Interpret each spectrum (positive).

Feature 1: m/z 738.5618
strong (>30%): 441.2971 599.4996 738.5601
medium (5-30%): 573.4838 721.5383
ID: Losses from the precursor: NH3 to 721.5383. Candidate ion formulas, none certain: C44H77NNaO6+ (score 0.12, explains 92%). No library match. RT = 8.3 min

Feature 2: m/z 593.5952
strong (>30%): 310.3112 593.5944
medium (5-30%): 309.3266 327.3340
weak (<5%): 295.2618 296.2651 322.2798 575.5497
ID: Tentatively CCCCCCCCCCCCCCCCCC(=O)NCCNC(=O)CCCCCCCCCCCCCCCCC or a related isomer (C38H76N2O2, [M+H]+). Likely class: Fatty Acyls. This scan alone may not settle the call. Confidence 0.61. RT = 8.2 min.
Possible structures for C38H76N2O2 [M+H]+ (probability): 61% CCCCCCCCCCCCCCCCCC(=O)NCCNC(=O)CCCCCCCCCCCCCCCCC; 39% something else

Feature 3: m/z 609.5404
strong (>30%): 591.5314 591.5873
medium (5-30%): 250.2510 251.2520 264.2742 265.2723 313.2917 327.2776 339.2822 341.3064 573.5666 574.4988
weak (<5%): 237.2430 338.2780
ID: Losses from the precursor: H2O to 591.5314. Tentative composition C38H73O5+. Another ion of the same compound would help confirm this. RT = 8.2 min

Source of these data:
Species: Mus musculus
Study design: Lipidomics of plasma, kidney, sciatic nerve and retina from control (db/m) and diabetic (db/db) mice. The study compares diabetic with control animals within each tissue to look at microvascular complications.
Health: diabetic
Enos background: +/+
Genotype: db/db
Material: kidney
Data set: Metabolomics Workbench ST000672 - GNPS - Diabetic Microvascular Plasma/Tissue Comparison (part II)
